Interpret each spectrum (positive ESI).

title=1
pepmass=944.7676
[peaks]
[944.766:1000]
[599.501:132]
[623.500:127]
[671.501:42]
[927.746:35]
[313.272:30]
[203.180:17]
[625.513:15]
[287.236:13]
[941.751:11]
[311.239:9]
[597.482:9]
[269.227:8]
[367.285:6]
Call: Tentative composition C59H103NNaO6+. This ion alone may not settle the call. Estimated probability 0.82. Observed at 10.1 min.
Peak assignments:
- 203.180 C15H23+
- 269.227 C20H29+
- 287.236 C18H32NaO+
- 311.239 C22H31O+
- 367.285 C22H39O4+
- 599.501 C37H68NaO4+
- 623.500 C39H68NaO4+
- 671.501 C43H68NaO4+
- 927.746 C59H100NaO6+ loss of NH3
- 944.766 precursor

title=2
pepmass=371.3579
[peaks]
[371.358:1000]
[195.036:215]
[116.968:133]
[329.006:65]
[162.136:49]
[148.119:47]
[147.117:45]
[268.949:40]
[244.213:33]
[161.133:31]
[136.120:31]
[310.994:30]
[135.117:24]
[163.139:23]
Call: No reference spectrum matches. No formula scored well. Fragments with one fitting formula: 161.133 C12H17+, 147.117 C11H15+, 135.117 C10H15+. Observed at 10.3 min.

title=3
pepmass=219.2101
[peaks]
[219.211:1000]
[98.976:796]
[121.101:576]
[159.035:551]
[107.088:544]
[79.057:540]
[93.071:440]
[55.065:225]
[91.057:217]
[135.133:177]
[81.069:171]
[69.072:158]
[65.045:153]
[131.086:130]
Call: Tentative composition C16H27+. A better scan would help confirm this. Much of the strong signal is not assigned to this ion. Observed at 10.6 min.

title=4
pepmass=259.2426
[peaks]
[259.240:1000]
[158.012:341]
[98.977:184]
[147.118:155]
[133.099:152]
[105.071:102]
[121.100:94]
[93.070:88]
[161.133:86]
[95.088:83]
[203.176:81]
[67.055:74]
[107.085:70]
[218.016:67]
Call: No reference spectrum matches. No formula scored well. Fragments with one fitting formula: 161.133 C12H17+, 147.118 C11H15+, 107.085 C8H11+, 105.071 C8H9+, 93.070 C7H9+. Observed at 10.6 min.

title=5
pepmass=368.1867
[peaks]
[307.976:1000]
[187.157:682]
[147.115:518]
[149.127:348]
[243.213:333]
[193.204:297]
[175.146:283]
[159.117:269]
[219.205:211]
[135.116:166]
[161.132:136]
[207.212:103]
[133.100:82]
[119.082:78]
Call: Tentative composition C22H26NO4+. A better scan would help confirm this. Observed at 10.6 min.

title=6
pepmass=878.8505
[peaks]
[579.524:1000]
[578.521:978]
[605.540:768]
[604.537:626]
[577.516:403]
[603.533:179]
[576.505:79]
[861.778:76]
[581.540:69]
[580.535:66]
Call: Tentative composition C56H112NO5+. Much of the strong signal is not assigned to this ion. Observed at 10.6 min.

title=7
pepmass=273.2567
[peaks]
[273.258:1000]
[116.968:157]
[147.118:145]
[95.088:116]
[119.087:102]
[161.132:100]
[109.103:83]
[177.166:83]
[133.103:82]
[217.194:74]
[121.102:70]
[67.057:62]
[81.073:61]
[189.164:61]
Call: Tentative composition C20H33+. A better scan would help confirm this. Observed at 10.7 min.

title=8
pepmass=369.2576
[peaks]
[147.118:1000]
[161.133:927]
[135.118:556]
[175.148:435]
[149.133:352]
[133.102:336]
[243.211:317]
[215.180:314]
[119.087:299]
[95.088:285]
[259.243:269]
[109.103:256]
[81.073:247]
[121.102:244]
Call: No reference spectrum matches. No formula scored well. Fragments with one fitting formula: 161.133 C12H17+, 149.133 C11H17+, 147.118 C11H15+, 135.118 C10H15+, 133.102 C10H13+, 121.102 C9H13+. Observed at 10.7 min.

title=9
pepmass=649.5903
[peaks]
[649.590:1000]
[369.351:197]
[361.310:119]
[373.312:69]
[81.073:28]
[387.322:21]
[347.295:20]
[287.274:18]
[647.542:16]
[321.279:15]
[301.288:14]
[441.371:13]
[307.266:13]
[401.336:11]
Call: Tentatively the lipid CE 18:2 (C45H76O2, [M+H]+). Estimated probability 0.55. Observed at 10.7 min.
Peak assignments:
- 287.274 C21H35+
- 321.279 C21H37O2+
- 347.295 C23H39O2+
- 361.310 C24H41O2+
- 369.351 C27H45+
- 373.312 C25H41O2+
- 441.371 C30H49O2+
- 649.590 precursor

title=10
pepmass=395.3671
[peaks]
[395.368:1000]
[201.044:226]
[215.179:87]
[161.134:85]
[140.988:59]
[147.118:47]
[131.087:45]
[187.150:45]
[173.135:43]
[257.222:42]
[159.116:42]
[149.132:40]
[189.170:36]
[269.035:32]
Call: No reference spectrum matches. No formula scored well. Fragments with one fitting formula: 159.116 C12H15+, 149.132 C11H17+. Observed at 10.7 min.

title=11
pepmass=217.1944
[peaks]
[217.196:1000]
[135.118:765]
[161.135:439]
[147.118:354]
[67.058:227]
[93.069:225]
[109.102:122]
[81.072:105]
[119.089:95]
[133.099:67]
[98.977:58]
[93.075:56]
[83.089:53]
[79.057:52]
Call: Tentative composition C16H25+. A better scan would help confirm this. Observed at 10.9 min.

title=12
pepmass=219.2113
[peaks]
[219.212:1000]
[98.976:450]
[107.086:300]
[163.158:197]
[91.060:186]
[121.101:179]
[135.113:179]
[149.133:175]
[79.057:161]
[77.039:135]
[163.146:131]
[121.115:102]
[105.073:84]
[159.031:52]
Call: Tentative composition C16H27+. A better scan would help confirm this. Observed at 10.9 min.

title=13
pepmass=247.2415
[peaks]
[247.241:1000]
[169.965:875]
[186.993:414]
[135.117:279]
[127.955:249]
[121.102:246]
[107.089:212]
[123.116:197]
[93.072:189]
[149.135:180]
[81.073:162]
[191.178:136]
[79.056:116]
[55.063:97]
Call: Tentative composition C18H31+. A better scan would help confirm this. Much of the strong signal is not assigned to this ion. Observed at 10.9 min.

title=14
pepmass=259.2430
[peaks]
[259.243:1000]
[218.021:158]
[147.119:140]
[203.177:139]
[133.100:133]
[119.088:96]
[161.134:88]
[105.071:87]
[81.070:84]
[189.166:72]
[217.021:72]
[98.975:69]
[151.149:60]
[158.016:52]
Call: Tentative composition C19H31+. A better scan would help confirm this. Observed at 10.9 min.

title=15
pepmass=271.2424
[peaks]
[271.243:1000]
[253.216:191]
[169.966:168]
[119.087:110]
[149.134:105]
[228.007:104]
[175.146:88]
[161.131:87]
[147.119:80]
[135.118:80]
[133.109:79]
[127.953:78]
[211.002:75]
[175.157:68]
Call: Tentative composition C20H31+. A better scan would help confirm this. Observed at 10.9 min.

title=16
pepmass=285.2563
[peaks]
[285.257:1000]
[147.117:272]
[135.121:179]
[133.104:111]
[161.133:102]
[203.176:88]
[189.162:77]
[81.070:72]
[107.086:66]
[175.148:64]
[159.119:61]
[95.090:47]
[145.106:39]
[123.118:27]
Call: Tentative composition C21H33+. A better scan would help confirm this. Observed at 10.9 min.

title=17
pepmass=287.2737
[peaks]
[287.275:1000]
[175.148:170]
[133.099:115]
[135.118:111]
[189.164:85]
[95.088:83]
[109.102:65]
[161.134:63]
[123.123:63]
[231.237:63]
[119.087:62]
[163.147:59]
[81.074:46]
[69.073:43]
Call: Tentative composition C21H35+. A better scan would help confirm this. Observed at 10.9 min.

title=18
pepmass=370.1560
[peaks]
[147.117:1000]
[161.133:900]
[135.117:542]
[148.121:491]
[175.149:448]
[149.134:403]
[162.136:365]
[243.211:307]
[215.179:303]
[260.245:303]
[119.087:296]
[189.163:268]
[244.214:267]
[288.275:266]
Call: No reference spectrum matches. Tentative formulas, best first: C20H21FN3O3+, score 0.14. Fragments with one fitting formula: 161.133 C12H17+, 149.134 C11H17+, 147.117 C11H15+, 135.117 C10H15+, 119.087 C9H11+. Observed at 11.0 min.

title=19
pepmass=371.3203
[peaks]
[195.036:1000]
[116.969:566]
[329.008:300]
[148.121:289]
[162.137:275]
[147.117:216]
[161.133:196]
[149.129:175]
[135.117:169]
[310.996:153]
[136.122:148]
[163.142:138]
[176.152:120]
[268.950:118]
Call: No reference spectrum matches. No formula scored well. Fragments with one fitting formula: 161.133 C12H17+, 149.129 C6H17N2O2+, 147.117 C11H15+, 135.117 C10H15+. Observed at 11.0 min.

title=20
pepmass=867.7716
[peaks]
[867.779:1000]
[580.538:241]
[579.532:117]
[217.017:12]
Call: Ion formula C55H104NaO5+; adduct and structure open. This ion alone may not settle the call. Observed at 11.0 min.

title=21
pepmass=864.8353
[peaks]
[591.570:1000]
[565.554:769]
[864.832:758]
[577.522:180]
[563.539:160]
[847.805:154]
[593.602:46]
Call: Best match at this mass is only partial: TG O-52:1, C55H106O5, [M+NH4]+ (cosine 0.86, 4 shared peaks). No formula scored well. Observed at 11.2 min.

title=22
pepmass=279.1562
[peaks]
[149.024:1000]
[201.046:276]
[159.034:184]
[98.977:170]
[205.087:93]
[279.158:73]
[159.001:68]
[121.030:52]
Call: Reads as calcium adduct ion (CaC10H27N2O4+). Estimated probability 0.73. Observed at 11.3 min.

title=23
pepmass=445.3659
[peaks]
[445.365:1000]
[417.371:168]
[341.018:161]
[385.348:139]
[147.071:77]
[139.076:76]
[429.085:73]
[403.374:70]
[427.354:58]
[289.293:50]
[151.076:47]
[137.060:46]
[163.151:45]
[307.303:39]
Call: Tentative composition C29H49O3+. Observed at 11.3 min.

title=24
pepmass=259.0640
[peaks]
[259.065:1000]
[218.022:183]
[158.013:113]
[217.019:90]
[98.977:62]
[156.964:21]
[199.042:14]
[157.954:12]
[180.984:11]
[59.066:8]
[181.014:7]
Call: Reads as iron adduct ion (FeC13H17NO+). Estimated probability 0.67. Observed at 11.5 min.

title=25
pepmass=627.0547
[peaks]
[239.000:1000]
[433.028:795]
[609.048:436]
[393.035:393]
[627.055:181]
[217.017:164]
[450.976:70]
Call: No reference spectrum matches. Tentative formulas, best first: C16H24N2O22P+, score 0.09. Losses from the precursor: H2O to 609.048. Observed at 11.7 min.

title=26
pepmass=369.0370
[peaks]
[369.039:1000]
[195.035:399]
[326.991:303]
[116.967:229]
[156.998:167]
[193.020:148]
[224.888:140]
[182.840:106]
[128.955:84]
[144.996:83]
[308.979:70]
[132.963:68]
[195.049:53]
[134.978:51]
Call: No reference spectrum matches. Tentative formulas, best first: C15H14FN2O4S2+, score 0.60. The first would be C15H13FN2O4S2 as [M+H]+. If C15H14FN2O4S2+: peaks explained: 326.991 C12H8FN2O4S2+, 308.979 C12H6FN2O3S2+, 144.996 C5H5O3S+. Losses from the precursor: C3H6 to 326.991. Observed at 12.9 min.

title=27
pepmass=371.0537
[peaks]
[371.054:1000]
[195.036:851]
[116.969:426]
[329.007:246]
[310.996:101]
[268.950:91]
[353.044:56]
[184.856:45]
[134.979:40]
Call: Reads as metal adduct ion. Estimated probability 0.78. Observed at 12.9 min.

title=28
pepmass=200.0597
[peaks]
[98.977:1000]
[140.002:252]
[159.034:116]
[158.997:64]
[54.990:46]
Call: Reads as calcium adduct ion (CaC7H14NO3+). Estimated probability 0.58. Observed at 13.2 min.

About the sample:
Organism or sample type: Homo sapiens
Material: plasma
Method: QTOF positive mode
Project: Metabolomics Workbench ST000661 - GNPS - CHOICE clinical weight loss study
Keywords: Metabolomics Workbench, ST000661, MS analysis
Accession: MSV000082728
